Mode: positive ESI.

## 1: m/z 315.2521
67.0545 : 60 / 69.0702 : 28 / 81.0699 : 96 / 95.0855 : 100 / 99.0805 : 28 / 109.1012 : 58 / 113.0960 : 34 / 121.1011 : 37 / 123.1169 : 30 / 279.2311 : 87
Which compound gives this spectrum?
C18H35O4+; most likely C18H34O4 as [M+H]+. No structure assigned. tR 4.9 min.
Peak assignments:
- 279.2311 = C18H31O2+ (loss of 2 H2O)
- 123.1169 = C9H15+
- 113.0960 = C7H13O+
- 109.1012 = C8H13+
- 99.0805 = C6H11O+
- 95.0855 = C7H11+
- 81.0699 = C6H9+
- 69.0702 = C5H9+
- 67.0545 = C5H7+

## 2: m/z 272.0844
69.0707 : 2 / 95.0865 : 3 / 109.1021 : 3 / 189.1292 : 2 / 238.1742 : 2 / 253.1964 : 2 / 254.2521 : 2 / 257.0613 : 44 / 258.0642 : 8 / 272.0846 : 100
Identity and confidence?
Small ions: 69.0707 C5H9+. Ranked ion formulas (unconfirmed): C14H14N3OS+ (score 0.64, explains 56%); C16H15ClNO+ (score 0.26, explains 56%). The first would be C14H13N3OS as [M+H]+. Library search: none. tR 4.7 min.

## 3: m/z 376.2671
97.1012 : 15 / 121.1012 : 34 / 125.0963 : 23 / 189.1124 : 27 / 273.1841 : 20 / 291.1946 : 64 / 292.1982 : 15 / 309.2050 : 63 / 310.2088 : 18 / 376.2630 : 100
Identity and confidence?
Small ions: 97.1012 C7H13+. Ranked ion formulas (unconfirmed): C19H38NO6+ (score 0.14, explains 90%). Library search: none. tR 4.7 min.

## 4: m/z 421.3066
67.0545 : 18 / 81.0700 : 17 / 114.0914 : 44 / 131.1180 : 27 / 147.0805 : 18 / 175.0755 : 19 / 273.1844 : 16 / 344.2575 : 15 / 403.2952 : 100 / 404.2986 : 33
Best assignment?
Tentative composition C24H41N2O4+. tR 4.6 min.
Peak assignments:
- 403.2952 = C24H39N2O3+ (loss of H2O)
- 344.2575 = C22H34NO2+ (loss of C2H7NO2)
- 273.1844 = C18H25O2+
- 175.0755 = C11H11O2+
- 147.0805 = C10H11O+
- 131.1180 = C6H15N2O+
- 114.0914 = C6H12NO+
- 81.0700 = C6H9+
- 67.0545 = C5H7+

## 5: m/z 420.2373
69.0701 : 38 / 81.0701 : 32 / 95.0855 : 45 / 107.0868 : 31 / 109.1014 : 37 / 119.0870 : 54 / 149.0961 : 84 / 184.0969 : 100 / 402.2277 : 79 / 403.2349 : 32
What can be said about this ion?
Mass differences fit H2O to 402.2277. Small ions: 109.1014 C8H13+, 107.0868 C8H11+, 95.0855 C7H11+, 81.0701 C6H9+, 69.0701 C5H9+. Formula: undetermined. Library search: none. tR 4.9 min.

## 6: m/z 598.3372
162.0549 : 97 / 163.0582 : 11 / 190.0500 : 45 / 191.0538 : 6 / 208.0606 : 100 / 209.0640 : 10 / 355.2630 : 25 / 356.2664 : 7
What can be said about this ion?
Formula: undetermined. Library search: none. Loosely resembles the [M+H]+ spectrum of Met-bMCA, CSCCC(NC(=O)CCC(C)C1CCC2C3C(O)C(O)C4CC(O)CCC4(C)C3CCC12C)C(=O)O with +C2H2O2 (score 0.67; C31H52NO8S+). tR 4.9 min.

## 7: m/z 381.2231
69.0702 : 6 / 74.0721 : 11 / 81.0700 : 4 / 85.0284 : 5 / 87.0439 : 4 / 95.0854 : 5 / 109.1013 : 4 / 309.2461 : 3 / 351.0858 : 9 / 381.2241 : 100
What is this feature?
Small ions: 109.1013 C8H13+, 95.0854 C7H11+, 87.0439 C4H7O2+, 85.0284 C4H5O2+, 81.0700 C6H9+, 74.0721 C2H8N3+, 69.0702 C5H9+. Formula: undetermined. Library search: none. tR 4.7 min.

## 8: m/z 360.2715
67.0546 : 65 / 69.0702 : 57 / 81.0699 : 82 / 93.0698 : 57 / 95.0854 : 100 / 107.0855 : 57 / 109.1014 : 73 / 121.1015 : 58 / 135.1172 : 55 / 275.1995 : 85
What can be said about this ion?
Tentative composition C19H38NO5+. A better scan would help confirm this. tR 4.8 min.
Peak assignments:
- 275.1995 = C18H27O2+ (loss of CH11NO3)
- 135.1172 = C10H15+
- 109.1014 = C8H13+
- 107.0855 = C8H11+
- 95.0854 = C7H11+
- 93.0698 = C7H9+
- 81.0699 = C6H9+
- 69.0702 = C5H9+
- 67.0546 = C5H7+

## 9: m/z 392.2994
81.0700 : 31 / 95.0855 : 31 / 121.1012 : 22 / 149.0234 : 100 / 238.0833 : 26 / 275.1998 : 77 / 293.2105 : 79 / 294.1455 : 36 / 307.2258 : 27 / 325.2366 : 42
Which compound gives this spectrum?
C20H42NO6+; most likely C20H38O6 as [M+NH4]+. No structure assigned. tR 5.0 min.
Peak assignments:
- 325.2366 = C19H33O4+ (loss of CH9NO2)
- 307.2258 = C19H31O3+ (loss of CH11NO3)
- 293.2105 = C18H29O3+ (loss of C2H13NO3)
- 275.1998 = C18H27O2+
- 95.0855 = C7H11+
- 81.0700 = C6H9+
Chance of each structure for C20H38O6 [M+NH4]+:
- Dimethyl (+/-)-phloionate, COC(=O)CCCCCCCC(O)C(O)CCCCCCCC(=O)OC: 20%
- something else: 80%

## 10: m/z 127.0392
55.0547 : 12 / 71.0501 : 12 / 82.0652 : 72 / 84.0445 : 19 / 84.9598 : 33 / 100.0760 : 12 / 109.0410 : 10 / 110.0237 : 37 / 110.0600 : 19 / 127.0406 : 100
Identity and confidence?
Small ions: 71.0501 C4H7O+, 55.0547 C4H7+. Formula: undetermined. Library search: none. tR 5.0 min.

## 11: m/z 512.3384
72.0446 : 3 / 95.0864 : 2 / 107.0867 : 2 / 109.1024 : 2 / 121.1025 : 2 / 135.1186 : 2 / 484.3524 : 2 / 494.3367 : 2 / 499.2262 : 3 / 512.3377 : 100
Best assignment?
Tentative composition C31H46NO5+. Another ion of the same compound would help confirm this. tR 4.6 min.
Peak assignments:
- 512.3377 = precursor
- 109.1024 = C8H13+
- 107.0867 = C8H11+
- 95.0864 = C7H11+
- 72.0446 = C3H6NO+

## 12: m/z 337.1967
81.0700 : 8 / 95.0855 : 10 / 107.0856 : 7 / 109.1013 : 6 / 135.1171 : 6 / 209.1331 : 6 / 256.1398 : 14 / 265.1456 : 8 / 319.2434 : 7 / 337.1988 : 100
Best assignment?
Small ions: 135.1171 C10H15+, 109.1013 C8H13+, 107.0856 C8H11+, 95.0855 C7H11+, 81.0700 C6H9+. Formula: undetermined. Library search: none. tR 4.8 min.

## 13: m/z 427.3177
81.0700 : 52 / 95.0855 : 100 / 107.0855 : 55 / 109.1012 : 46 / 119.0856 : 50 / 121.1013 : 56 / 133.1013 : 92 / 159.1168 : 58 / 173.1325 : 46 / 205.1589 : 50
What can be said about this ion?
Tentative composition C28H43O3+. tR 5.0 min.
Peak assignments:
- 205.1589 = C14H21O+
- 173.1325 = C13H17+
- 159.1168 = C12H15+
- 133.1013 = C10H13+
- 119.0856 = C9H11+
- 109.1012 = C8H13+
- 107.0855 = C8H11+
- 95.0855 = C7H11+
- 81.0700 = C6H9+

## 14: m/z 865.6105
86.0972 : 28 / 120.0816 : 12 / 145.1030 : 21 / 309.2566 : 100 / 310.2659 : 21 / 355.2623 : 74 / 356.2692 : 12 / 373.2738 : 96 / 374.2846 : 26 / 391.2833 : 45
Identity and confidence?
Small ions: 120.0816 C8H10N+, 86.0972 C5H12N+. Formula: undetermined. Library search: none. tR 4.8 min.

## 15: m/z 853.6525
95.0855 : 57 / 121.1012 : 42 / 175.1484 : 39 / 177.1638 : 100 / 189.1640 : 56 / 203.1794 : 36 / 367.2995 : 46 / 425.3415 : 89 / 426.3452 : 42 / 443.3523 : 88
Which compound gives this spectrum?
Small ions: 95.0855 C7H11+. Formula: undetermined. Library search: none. tR 5.0 min.

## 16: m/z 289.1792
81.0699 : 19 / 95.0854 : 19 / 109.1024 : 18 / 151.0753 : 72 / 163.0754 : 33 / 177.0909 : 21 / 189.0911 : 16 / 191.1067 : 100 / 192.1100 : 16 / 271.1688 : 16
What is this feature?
C18H25O3+; most likely C18H24O3 as [M+H]+. No structure assigned. tR 4.7 min.
Peak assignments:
- 271.1688 = C18H23O2+ (loss of H2O)
- 191.1067 = C12H15O2+ (loss of C6H10O)
- 189.0911 = C12H13O2+
- 177.0909 = C11H13O2+
- 163.0754 = C10H11O2+
- 151.0753 = C9H11O2+
- 109.1024 = C8H13+
- 95.0854 = C7H11+
- 81.0699 = C6H9+

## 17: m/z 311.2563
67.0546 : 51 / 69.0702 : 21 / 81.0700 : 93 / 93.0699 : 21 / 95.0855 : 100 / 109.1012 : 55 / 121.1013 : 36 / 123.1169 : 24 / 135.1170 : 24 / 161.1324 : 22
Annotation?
Composition C19H35O3+; not identified further. A better scan would help confirm this. tR 4.9 min.
Peak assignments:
- 161.1324 = C12H17+
- 135.1170 = C10H15+
- 123.1169 = C9H15+
- 109.1012 = C8H13+
- 95.0855 = C7H11+
- 93.0699 = C7H9+
- 81.0700 = C6H9+
- 69.0702 = C5H9+
- 67.0546 = C5H7+

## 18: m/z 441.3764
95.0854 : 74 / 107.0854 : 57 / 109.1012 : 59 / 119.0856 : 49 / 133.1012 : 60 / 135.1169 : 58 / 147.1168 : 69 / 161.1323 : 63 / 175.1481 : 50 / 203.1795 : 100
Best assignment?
Tentative composition C30H49O2+. A better scan would help confirm this. tR 4.8 min.
Peak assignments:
- 203.1795 = C15H23+
- 175.1481 = C13H19+
- 161.1323 = C12H17+
- 147.1168 = C11H15+
- 135.1169 = C10H15+
- 133.1012 = C10H13+
- 119.0856 = C9H11+
- 109.1012 = C8H13+
- 107.0854 = C8H11+
- 95.0854 = C7H11+

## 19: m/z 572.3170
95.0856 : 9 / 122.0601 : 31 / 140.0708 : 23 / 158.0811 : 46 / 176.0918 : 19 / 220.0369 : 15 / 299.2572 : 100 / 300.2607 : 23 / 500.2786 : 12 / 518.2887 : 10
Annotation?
Small ions: 95.0856 C7H11+. Formula: undetermined. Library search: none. tR 5.0 min.

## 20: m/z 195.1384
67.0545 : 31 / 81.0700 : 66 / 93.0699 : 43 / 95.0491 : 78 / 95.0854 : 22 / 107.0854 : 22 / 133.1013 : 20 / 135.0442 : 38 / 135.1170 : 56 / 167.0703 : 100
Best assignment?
Composition C12H19O2+; not identified further. tR 5.0 min.
Peak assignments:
- 135.1170 = C10H15+ (loss of C2H4O2)
- 133.1013 = C10H13+ (loss of C2H6O2)
- 107.0854 = C8H11+ (loss of C4H8O2)
- 95.0854 = C7H11+
- 95.0491 = C6H7O+
- 93.0699 = C7H9+
- 81.0700 = C6H9+
- 67.0545 = C5H7+

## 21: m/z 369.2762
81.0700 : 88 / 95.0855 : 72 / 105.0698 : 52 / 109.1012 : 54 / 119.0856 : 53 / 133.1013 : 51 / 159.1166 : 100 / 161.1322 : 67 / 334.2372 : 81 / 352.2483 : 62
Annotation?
Mass differences fit NH3 to 352.2483. Ranked ion formulas (unconfirmed): C20H37N2O4+ (score 0.68, explains 86%). The first would be C20H36N2O4 as [M+H]+. Under C20H37N2O4+: peaks explained: 352.2483 C20H34NO4+, 334.2372 C20H32NO3+, 161.1322 C12H17+, 159.1166 C12H15+, 133.1013 C10H13+, 119.0856 C9H11+, 109.1012 C8H13+, 105.0698 C8H9+, 95.0855 C7H11+, 81.0700 C6H9+. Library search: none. tR 4.7 min.

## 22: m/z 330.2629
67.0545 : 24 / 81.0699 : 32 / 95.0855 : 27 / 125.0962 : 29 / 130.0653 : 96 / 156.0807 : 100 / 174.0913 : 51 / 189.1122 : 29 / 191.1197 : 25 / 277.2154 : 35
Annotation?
Composition C18H36NO4+; not identified further. tR 4.9 min.
Peak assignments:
- 277.2154 = C18H29O2+ (loss of 2 H2O + NH3)
- 189.1122 = C9H17O4+
- 125.0962 = C8H13O+
- 95.0855 = C7H11+
- 81.0699 = C6H9+
- 67.0545 = C5H7+

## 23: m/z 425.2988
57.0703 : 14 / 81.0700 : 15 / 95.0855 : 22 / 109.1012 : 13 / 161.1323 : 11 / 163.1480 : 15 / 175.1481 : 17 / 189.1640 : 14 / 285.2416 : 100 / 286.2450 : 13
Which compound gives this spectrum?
Small ions: 163.1480 C12H19+, 161.1323 C12H17+, 109.1012 C8H13+, 95.0855 C7H11+, 81.0700 C6H9+, 57.0703 C4H9+. Ranked ion formulas (unconfirmed): C23H41N2O5+ (score 0.16, explains 95%). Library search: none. tR 4.8 min.

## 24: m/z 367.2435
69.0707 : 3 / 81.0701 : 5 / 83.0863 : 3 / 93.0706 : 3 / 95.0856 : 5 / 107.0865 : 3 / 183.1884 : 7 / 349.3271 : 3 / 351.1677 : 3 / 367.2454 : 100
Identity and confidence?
Small ions: 107.0865 C8H11+, 95.0856 C7H11+, 93.0706 C7H9+, 83.0863 C6H11+, 81.0701 C6H9+, 69.0707 C5H9+. Formula: undetermined. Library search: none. tR 4.8 min.

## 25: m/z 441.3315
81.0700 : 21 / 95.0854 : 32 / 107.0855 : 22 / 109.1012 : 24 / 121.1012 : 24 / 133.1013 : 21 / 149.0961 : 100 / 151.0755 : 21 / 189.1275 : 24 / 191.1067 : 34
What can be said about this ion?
Small ions: 133.1013 C10H13+, 109.1012 C8H13+, 107.0855 C8H11+, 95.0854 C7H11+, 81.0700 C6H9+. Ranked ion formulas (unconfirmed): C24H45N2O5+ (score 0.30, explains 100%). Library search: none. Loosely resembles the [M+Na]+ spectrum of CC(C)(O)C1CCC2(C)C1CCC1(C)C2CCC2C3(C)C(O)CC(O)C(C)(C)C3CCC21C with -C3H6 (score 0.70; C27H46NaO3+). tR 4.9 min.

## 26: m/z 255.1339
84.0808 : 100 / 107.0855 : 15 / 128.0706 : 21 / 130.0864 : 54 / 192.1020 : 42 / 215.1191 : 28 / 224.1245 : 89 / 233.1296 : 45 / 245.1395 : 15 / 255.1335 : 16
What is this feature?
Composition C12H19N2O4+; not identified further. Likely class: Carboxylic acids and derivatives. A better scan would help confirm this. tR 4.8 min.
Peak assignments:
- 255.1335 = precursor
- 192.1020 = C11H14NO2+ (loss of CH5NO2)
- 130.0864 = C6H12NO2+
- 128.0706 = C6H10NO2+
- 107.0855 = C8H11+
- 84.0808 = C5H10N+
Chance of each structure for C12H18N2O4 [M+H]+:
- Furosine, NC(CCCCNCC(=O)c1ccco1)C(=O)O: 29%
- Pyridosine, Cc1cc(=O)c(O)cn1CCCCC(N)C(=O)O: 11%
- something else: 60%

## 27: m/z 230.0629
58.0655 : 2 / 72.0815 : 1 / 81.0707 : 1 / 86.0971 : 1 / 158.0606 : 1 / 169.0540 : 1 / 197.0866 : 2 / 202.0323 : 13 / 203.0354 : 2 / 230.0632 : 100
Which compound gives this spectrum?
C13H12NOS+; most likely C13H11NOS as [M+H]+. No structure assigned. tR 4.7 min.
Peak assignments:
- 230.0632 = precursor
- 202.0323 = C11H8NOS+ (loss of C2H4)
- 158.0606 = C10H8NO+ (loss of C3H4S)
Chance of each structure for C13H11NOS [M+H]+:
- CCN1C(=O)c2cccc3c(S)ccc1c23 (in silico): 13%
- something else: 87%

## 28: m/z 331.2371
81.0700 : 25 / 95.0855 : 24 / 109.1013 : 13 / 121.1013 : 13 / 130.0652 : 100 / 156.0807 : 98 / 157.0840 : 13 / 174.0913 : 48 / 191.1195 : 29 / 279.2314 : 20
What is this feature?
Tentative composition C20H31N2O2+. tR 4.9 min.
Peak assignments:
- 191.1195 = C11H15N2O+
- 174.0913 = C11H12NO+
- 156.0807 = C11H10N+
- 130.0652 = C9H8N+
- 109.1013 = C8H13+
- 95.0855 = C7H11+
- 81.0700 = C6H9+

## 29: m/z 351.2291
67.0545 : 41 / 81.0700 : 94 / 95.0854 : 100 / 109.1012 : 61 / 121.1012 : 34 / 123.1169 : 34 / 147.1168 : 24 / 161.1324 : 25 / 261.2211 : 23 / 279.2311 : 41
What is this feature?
Tentative composition C24H31O2+. May be an in-source fragment. tR 4.7 min.
Peak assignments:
- 161.1324 = C12H17+
- 147.1168 = C11H15+
- 123.1169 = C9H15+
- 109.1012 = C8H13+
- 95.0854 = C7H11+
- 81.0700 = C6H9+
- 67.0545 = C5H7+

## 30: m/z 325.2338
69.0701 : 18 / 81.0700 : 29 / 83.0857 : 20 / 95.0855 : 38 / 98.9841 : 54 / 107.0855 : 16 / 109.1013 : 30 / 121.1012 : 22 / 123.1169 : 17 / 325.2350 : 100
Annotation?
C17H34NaO4+; most likely C17H34O4 as [M+Na]+. No structure assigned. Another ion of the same compound would help confirm this. tR 4.7 min.
Peak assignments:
- 325.2350 = precursor
- 123.1169 = C9H15+
- 109.1013 = C8H13+
- 107.0855 = C8H11+
- 95.0855 = C7H11+
- 83.0857 = C6H11+
- 81.0700 = C6H9+
- 69.0701 = C5H9+

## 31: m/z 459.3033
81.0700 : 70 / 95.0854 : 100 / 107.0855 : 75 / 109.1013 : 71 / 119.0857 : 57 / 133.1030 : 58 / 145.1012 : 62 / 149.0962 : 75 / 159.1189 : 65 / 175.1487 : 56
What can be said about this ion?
C26H44NaO5+; most likely C26H44O5 as [M+Na]+. No structure assigned. Another ion of the same compound would help confirm this. tR 4.6 min.
Peak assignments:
- 175.1487 = C13H19+
- 149.0962 = C10H13O+
- 145.1012 = C11H13+
- 119.0857 = C9H11+
- 109.1013 = C8H13+
- 107.0855 = C8H11+
- 95.0854 = C7H11+
- 81.0700 = C6H9+

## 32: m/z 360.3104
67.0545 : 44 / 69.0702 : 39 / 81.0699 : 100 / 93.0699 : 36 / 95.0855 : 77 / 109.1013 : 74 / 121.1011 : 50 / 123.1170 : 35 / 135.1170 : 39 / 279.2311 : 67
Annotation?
C20H42NO4+; most likely C20H38O4 as [M+NH4]+. No structure assigned. tR 4.7 min.
Peak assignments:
- 279.2311 = C18H31O2+ (loss of C2H11NO2)
- 135.1170 = C10H15+
- 123.1170 = C9H15+
- 109.1013 = C8H13+
- 95.0855 = C7H11+
- 93.0699 = C7H9+
- 81.0699 = C6H9+
- 69.0702 = C5H9+
- 67.0545 = C5H7+

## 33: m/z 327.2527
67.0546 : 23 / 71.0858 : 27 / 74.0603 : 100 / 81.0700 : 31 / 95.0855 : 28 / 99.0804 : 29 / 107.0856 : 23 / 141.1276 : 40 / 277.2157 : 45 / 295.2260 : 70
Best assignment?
C19H35O4+; most likely C19H34O4 as [M+H]+. No structure assigned. tR 4.9 min.
Peak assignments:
- 295.2260 = C18H31O3+ (loss of CH4O)
- 277.2157 = C18H29O2+ (loss of CH6O2)
- 141.1276 = C9H17O+
- 107.0856 = C8H11+
- 99.0804 = C6H11O+
- 95.0855 = C7H11+
- 81.0700 = C6H9+
- 71.0858 = C5H11+
- 67.0546 = C5H7+
Chance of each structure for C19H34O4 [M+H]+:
- CCCCCC(=O)CCCC(=O)CCCCCCCC(=O)OC (in silico): 12%
- something else: 88%

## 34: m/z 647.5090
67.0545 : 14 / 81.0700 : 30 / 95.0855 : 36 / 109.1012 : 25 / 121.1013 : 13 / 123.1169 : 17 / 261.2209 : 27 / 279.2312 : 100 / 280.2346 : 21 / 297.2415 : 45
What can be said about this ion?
Ranked ion formulas (unconfirmed): C36H71O9+ (score 0.51, explains 91%). The first would be C36H70O9 as [M+H]+. Under C36H71O9+: peaks explained: 297.2415 C18H33O3+, 279.2312 C18H31O2+, 261.2209 C18H29O+, 123.1169 C9H15+, 109.1012 C8H13+, 95.0855 C7H11+, 81.0700 C6H9+, 67.0545 C5H7+. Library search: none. tR 5.0 min.

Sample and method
Organism: Mus musculus
Mass spectrometer: Q-Exactive
Study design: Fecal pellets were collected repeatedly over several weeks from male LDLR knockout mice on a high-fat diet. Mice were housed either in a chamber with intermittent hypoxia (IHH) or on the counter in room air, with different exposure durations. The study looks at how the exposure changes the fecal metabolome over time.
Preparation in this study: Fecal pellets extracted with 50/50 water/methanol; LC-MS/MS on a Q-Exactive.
Sample metadata: time: collection 1; treatment: intermittent hypoxia (IHH); latitude and longitude as deposited: 32.84 N, 117.26 W; cage: 10; medium: high-fat diet; setting: In chamber; extract: 50/50 water/methanol; dose: 4 weeks; genotype: LDLR knockout; material: feces
Title: Mouse Fecal Metabolites
